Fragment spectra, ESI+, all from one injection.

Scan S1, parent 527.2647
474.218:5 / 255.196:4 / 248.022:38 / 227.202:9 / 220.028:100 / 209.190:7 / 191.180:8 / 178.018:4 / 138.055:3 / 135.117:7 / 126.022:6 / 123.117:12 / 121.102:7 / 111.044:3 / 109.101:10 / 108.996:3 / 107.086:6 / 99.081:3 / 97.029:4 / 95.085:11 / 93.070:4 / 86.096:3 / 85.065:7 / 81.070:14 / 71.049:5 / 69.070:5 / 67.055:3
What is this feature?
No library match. Formula: undetermined. Low-mass fragments fit 135.117 C10H15+, 123.117 C9H15+, 121.102 C9H13+, 109.101 C8H13+, 107.086 C8H11+, 95.085 C7H11+, 85.065 C5H9O+, 81.070 C6H9+, 71.049 C4H7O+, 69.070 C5H9+. Observed at 4.7 min.

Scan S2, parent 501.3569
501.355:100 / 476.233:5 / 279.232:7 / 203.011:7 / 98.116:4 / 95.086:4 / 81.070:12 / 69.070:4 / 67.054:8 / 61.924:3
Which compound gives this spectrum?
Tentatively Cc1c(C)c2c(c(C)c1O)CCC(C)(CCCC(C)CCCC(C)(O)CCC(O)C(C)(C)O)O2 or a related isomer (C29H50O5, [M+Na]+). Likely class: Prenol lipids. Another ion of the same compound would help confirm this. Observed at 8.2 min.
Peak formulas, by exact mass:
  m/z 67.054 C5H7+
  m/z 69.070 C5H9+
  m/z 81.070 C6H9+
  m/z 95.086 C7H11+
  m/z 279.232 C18H31O2+
  m/z 501.355 precursor

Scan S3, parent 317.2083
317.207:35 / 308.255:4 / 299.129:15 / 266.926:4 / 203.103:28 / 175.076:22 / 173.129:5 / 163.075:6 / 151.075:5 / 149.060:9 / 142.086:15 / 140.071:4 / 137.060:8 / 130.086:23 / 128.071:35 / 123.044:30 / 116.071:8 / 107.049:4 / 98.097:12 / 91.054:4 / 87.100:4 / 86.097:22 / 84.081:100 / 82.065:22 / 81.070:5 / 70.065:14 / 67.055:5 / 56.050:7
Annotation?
Ion C15H29N2O5+, likely [M+H]+ of C15H28N2O5; structure open. Observed at 3.5 min.
Peak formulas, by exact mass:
  m/z 56.050 C3H6N+
  m/z 67.055 C5H7+
  m/z 70.065 C4H8N+
  m/z 81.070 C6H9+
  m/z 82.065 C5H8N+
  m/z 84.081 C5H10N+
  m/z 86.097 C5H12N+
  m/z 91.054 C7H7+
  m/z 98.097 C6H12N+
  m/z 116.071 C5H10NO2+
  m/z 123.044 C7H7O2+
  m/z 128.071 C6H10NO2+
  m/z 130.086 C6H12NO2+
  m/z 137.060 C8H9O2+
  m/z 142.086 C7H12NO2+
  m/z 149.060 C9H9O2+
  m/z 151.075 C9H11O2+
  m/z 163.075 C10H11O2+
  m/z 173.129 C8H17N2O2+
  m/z 203.103 C8H15N2O4+
  m/z 317.207 precursor

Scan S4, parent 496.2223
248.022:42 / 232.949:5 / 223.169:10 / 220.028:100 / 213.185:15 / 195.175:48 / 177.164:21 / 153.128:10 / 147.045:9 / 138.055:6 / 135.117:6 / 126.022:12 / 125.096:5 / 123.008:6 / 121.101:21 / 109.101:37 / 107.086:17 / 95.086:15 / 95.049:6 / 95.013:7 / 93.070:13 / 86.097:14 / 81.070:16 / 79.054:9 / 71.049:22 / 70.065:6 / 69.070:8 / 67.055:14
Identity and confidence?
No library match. Formula candidates: C21H38NO10S+, score 0.85. Under C21H38NO10S+: assigned ions: 248.022 C8H10NO6S+, 223.169 C14H23O2+, 220.028 C7H10NO5S+, 213.185 C13H25O2+, 195.175 C13H23O+, 177.164 C13H21+, 153.128 C10H17O+, 147.045 C9H7O2+, 135.117 C10H15+, 125.096 C8H13O+, 121.101 C9H13+, 109.101 C8H13+, 107.086 C8H11+, 95.086 C7H11+, 95.049 C6H7O+, 95.013 C5H3O2+, 93.070 C7H9+, 81.070 C6H9+, 79.054 C6H7+, 71.049 C4H7O+, 69.070 C5H9+, 67.055 C5H7+. Observed at 4.3 min.

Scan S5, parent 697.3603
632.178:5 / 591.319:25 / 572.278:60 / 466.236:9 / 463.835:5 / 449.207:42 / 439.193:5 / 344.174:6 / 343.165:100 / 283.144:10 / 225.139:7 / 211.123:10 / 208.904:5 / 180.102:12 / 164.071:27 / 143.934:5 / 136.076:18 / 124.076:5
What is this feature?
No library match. Formula: undetermined. Low-mass fragments fit 136.076 C8H10NO+, 124.076 C7H10NO+. Possible markers: 136.076 (tyrosine immonium). Observed at 6.4 min.

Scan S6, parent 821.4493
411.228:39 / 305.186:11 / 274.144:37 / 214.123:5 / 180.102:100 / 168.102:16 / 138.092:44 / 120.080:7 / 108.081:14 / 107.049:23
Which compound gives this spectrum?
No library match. Formula: undetermined. Low-mass fragments fit 138.092 C8H12NO+, 120.080 C8H10N+, 108.081 C7H10N+, 107.049 C7H7O+. Observed at 4.4 min.

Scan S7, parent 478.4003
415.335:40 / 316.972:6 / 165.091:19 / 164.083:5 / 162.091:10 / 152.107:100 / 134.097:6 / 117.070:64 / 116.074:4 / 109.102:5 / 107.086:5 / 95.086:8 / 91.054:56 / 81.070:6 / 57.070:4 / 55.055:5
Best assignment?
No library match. Formula candidates: C28H52N3O3+, score 0.29. Low-mass fragments fit 152.107 C9H14NO+, 134.097 C9H12N+, 117.070 C9H9+, 107.086 C8H11+, 95.086 C7H11+, 91.054 C7H7+, 81.070 C6H9+, 55.055 C4H7+. Possible markers: 91.054 (benzyl or tropylium). Observed at 8.3 min.

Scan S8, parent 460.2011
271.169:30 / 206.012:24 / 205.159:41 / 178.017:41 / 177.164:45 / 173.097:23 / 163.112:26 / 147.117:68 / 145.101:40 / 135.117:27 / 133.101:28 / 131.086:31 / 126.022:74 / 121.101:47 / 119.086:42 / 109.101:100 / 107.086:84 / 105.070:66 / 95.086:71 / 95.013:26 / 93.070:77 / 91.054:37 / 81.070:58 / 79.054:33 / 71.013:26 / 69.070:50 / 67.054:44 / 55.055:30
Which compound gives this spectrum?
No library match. Formula candidates: C21H34NO8S+, score 0.80. Under C21H34NO8S+: assigned ions: 271.169 C18H23O2+, 206.012 C6H8NO5S+, 205.159 C14H21O+, 178.017 C5H8NO4S+, 177.164 C13H21+, 173.097 C12H13O+, 163.112 C11H15O+, 147.117 C11H15+, 145.101 C11H13+, 135.117 C10H15+, 133.101 C10H13+, 131.086 C10H11+, 121.101 C9H13+, 119.086 C9H11+, 109.101 C8H13+, 107.086 C8H11+, 105.070 C8H9+, 95.086 C7H11+, 95.013 C5H3O2+, 93.070 C7H9+, 91.054 C7H7+, 81.070 C6H9+, 79.054 C6H7+, 71.013 C3H3O2+, 69.070 C5H9+, 67.054 C5H7+, 55.055 C4H7+. Observed at 4.8 min.

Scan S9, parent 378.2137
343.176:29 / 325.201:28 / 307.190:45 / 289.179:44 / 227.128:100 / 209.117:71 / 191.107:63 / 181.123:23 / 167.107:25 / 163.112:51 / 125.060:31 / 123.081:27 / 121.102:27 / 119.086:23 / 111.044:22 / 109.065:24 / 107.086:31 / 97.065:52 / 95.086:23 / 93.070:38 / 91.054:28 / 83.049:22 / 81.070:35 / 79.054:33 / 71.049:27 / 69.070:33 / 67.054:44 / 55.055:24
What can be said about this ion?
Ion formula probably C17H32NO8+. Observed at 4.8 min.
Peak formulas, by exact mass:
  m/z 55.055 C4H7+
  m/z 67.054 C5H7+
  m/z 69.070 C5H9+
  m/z 71.049 C4H7O+
  m/z 79.054 C6H7+
  m/z 81.070 C6H9+
  m/z 83.049 C5H7O+
  m/z 91.054 C7H7+
  m/z 93.070 C7H9+
  m/z 95.086 C7H11+
  m/z 97.065 C6H9O+
  m/z 107.086 C8H11+
  m/z 109.065 C7H9O+
  m/z 111.044 C6H7O2+
  m/z 119.086 C9H11+
  m/z 121.102 C9H13+
  m/z 123.081 C8H11O+
  m/z 125.060 C7H9O2+
  m/z 163.112 C11H15O+
  m/z 167.107 C10H15O2+
  m/z 181.123 C11H17O2+
  m/z 191.107 C12H15O2+
  m/z 227.128 C12H19O4+
  m/z 343.176 C17H27O7+ (loss of H2O + NH3)

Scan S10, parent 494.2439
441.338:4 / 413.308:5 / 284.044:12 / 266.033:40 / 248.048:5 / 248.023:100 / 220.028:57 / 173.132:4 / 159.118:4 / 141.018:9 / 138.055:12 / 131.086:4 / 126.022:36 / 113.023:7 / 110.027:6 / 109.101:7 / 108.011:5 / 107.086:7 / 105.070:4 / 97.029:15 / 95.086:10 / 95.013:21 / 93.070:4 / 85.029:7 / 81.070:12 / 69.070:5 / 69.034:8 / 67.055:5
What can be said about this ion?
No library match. Formula candidates: C22H40NO9S+, score 0.16. Low-mass fragments fit 138.055 C7H8NO2+, 113.023 C5H5O3+, 109.101 C8H13+, 107.086 C8H11+, 97.029 C5H5O2+, 95.086 C7H11+, 95.013 C5H3O2+, 85.029 C4H5O2+, 81.070 C6H9+, 69.034 C4H5O+, 67.055 C5H7+. Observed at 6.4 min.

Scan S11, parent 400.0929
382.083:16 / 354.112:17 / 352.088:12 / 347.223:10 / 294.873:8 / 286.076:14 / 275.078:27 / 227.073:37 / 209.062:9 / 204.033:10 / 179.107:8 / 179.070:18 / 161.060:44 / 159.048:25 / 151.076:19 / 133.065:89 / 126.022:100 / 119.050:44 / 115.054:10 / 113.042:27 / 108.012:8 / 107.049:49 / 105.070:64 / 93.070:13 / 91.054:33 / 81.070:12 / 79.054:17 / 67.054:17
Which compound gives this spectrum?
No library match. Formula candidates: C13H22NO11S+, score 0.09. Precursor loses H2O to 382.083, CH4S to 352.088. Low-mass fragments fit 115.054 C9H7+, 107.049 C7H7O+, 105.070 C8H9+, 93.070 C7H9+, 91.054 C7H7+, 81.070 C6H9+, 79.054 C6H7+, 67.054 C5H7+. Possible markers: 91.054 (benzyl or tropylium). Observed at 4.5 min.

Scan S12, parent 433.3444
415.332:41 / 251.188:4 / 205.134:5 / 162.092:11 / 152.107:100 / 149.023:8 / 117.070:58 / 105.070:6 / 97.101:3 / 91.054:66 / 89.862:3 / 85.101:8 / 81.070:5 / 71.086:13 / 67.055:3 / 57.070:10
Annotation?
Ion C26H45N2O3+, likely [M+H]+ of C26H44N2O3; structure open. Observed at 8.3 min.
Peak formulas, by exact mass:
  m/z 57.070 C4H9+
  m/z 71.086 C5H11+
  m/z 81.070 C6H9+
  m/z 85.101 C6H13+
  m/z 91.054 C7H7+
  m/z 105.070 C8H9+
  m/z 117.070 C9H9+
  m/z 149.023 C8H5O3+
  m/z 152.107 C9H14NO+
  m/z 162.092 C10H12NO+
  m/z 205.134 C12H17N2O+
  m/z 415.332 C26H43N2O2+ (loss of H2O)
Ranked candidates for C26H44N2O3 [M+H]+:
  CCCCCCCCCCCCCC(=O)NC(C)C(=O)NC(CO)Cc1ccccc1 (in silico) (0.18)
  other (0.82)

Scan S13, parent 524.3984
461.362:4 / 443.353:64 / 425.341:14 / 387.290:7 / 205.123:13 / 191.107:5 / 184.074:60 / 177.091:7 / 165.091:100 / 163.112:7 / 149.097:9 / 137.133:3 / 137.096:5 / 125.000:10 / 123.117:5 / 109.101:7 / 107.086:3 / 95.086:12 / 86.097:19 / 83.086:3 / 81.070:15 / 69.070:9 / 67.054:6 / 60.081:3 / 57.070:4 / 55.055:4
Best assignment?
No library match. Formula: undetermined. Low-mass fragments fit 163.112 C11H15O+, 149.097 C10H13O+, 123.117 C9H15+, 109.101 C8H13+, 95.086 C7H11+, 86.097 C5H12N+, 81.070 C6H9+, 69.070 C5H9+, 67.054 C5H7+. Observed at 8.1 min.

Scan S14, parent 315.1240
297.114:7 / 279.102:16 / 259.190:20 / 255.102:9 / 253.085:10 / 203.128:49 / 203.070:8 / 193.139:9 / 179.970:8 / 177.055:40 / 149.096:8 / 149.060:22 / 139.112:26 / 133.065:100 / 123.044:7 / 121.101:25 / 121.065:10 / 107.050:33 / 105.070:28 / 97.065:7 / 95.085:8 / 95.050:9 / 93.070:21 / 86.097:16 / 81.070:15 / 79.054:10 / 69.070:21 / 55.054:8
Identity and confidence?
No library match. Formula: undetermined. Precursor loses 2 H2O to 279.102. Low-mass fragments fit 121.101 C9H13+, 121.065 C8H9O+, 107.050 C7H7O+, 105.070 C8H9+, 97.065 C6H9O+, 95.085 C7H11+, 95.050 C6H7O+, 93.070 C7H9+, 86.097 C5H12N+, 81.070 C6H9+, 79.054 C6H7+, 69.070 C5H9+, 55.054 C4H7+. Possible markers: 86.097 (leucine or isoleucine immonium). Observed at 3.6 min.

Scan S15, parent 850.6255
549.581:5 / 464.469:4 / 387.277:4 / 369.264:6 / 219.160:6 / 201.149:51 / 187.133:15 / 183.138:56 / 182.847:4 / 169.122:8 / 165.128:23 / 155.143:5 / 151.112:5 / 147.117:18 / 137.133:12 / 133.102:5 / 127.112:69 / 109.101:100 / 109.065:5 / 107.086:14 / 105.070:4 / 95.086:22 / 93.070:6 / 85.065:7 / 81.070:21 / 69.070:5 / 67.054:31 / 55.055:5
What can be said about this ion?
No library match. Formula: undetermined. Low-mass fragments fit 165.128 C11H17O+, 147.117 C11H15+, 137.133 C10H17+, 133.102 C10H13+, 127.112 C8H15O+, 109.101 C8H13+, 109.065 C7H9O+, 107.086 C8H11+, 95.086 C7H11+, 93.070 C7H9+, 85.065 C5H9O+, 81.070 C6H9+, 69.070 C5H9+, 67.054 C5H7+, 55.055 C4H7+. Observed at 8.8 min.

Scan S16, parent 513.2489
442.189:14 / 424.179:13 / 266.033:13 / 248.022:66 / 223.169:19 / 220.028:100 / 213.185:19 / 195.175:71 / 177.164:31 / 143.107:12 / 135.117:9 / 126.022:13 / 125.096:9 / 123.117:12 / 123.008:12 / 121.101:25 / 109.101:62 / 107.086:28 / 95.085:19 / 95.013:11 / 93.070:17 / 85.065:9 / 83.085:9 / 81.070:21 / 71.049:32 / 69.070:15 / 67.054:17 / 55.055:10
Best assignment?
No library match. Formula: undetermined. Low-mass fragments fit 143.107 C8H15O2+, 135.117 C10H15+, 125.096 C8H13O+, 123.117 C9H15+, 121.101 C9H13+, 109.101 C8H13+, 107.086 C8H11+, 95.085 C7H11+, 95.013 C5H3O2+, 93.070 C7H9+, 85.065 C5H9O+, 83.085 C6H11+, 81.070 C6H9+, 71.049 C4H7O+, 69.070 C5H9+, 67.054 C5H7+, 55.055 C4H7+. Observed at 4.3 min.

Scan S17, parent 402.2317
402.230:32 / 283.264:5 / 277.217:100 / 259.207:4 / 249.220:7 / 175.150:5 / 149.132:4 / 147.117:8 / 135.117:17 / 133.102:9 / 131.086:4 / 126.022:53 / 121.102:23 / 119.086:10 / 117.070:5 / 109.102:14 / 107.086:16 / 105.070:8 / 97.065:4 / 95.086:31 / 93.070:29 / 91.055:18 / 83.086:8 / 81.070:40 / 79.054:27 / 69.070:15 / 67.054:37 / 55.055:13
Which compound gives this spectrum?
Tentatively the lipid FA 18:3;O amide of taurine (C20H35NO5S, [M+H]+). Observed at 7.1 min.
Peak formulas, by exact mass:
  m/z 55.055 C4H7+
  m/z 67.054 C5H7+
  m/z 69.070 C5H9+
  m/z 79.054 C6H7+
  m/z 81.070 C6H9+
  m/z 83.086 C6H11+
  m/z 91.055 C7H7+
  m/z 93.070 C7H9+
  m/z 95.086 C7H11+
  m/z 97.065 C6H9O+
  m/z 105.070 C8H9+
  m/z 107.086 C8H11+
  m/z 109.102 C8H13+
  m/z 117.070 C9H9+
  m/z 119.086 C9H11+
  m/z 121.102 C9H13+
  m/z 126.022 C2H8NO3S+
  m/z 131.086 C10H11+
  m/z 133.102 C10H13+
  m/z 135.117 C10H15+
  m/z 147.117 C11H15+
  m/z 149.132 C11H17+
  m/z 259.207 C18H27O+
  m/z 277.217 C18H29O2+
  m/z 283.264 C18H35O2+
  m/z 402.230 precursor

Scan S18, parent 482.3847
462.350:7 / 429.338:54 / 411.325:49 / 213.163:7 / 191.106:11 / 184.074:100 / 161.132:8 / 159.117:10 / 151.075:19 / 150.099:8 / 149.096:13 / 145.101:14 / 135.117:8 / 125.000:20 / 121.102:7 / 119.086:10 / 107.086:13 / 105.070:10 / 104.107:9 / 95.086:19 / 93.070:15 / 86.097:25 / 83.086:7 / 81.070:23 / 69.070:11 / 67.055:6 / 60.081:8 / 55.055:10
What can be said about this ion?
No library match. Formula: undetermined. Low-mass fragments fit 161.132 C12H17+, 159.117 C12H15+, 149.096 C10H13O+, 145.101 C11H13+, 135.117 C10H15+, 121.102 C9H13+, 119.086 C9H11+, 107.086 C8H11+, 105.070 C8H9+, 104.107 C5H14NO+, 95.086 C7H11+, 93.070 C7H9+, 86.097 C5H12N+, 83.086 C6H11+, 81.070 C6H9+, 69.070 C5H9+, 67.055 C5H7+, 60.081 C3H10N+, 55.055 C4H7+. Observed at 7.2 min.

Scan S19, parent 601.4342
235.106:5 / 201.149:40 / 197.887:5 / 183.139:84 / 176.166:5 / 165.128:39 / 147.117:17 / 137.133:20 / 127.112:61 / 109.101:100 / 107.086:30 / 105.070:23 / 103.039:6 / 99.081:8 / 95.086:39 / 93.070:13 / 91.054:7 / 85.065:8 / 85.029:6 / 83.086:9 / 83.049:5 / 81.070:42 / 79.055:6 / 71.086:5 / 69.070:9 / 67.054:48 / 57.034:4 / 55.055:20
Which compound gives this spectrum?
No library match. Formula candidates: C33H61O9+, score 0.33. Low-mass fragments fit 165.128 C11H17O+, 147.117 C11H15+, 137.133 C10H17+, 127.112 C8H15O+, 109.101 C8H13+, 107.086 C8H11+, 105.070 C8H9+, 103.039 C4H7O3+, 99.081 C6H11O+, 95.086 C7H11+, 93.070 C7H9+, 91.054 C7H7+, 85.065 C5H9O+, 85.029 C4H5O2+, 83.086 C6H11+, 81.070 C6H9+, 79.055 C6H7+, 71.086 C5H11+, 69.070 C5H9+, 67.054 C5H7+, 55.055 C4H7+. Observed at 8.2 min.

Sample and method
Organism or sample type: Mus musculus
Mass spectrometer: Q Exactive
Data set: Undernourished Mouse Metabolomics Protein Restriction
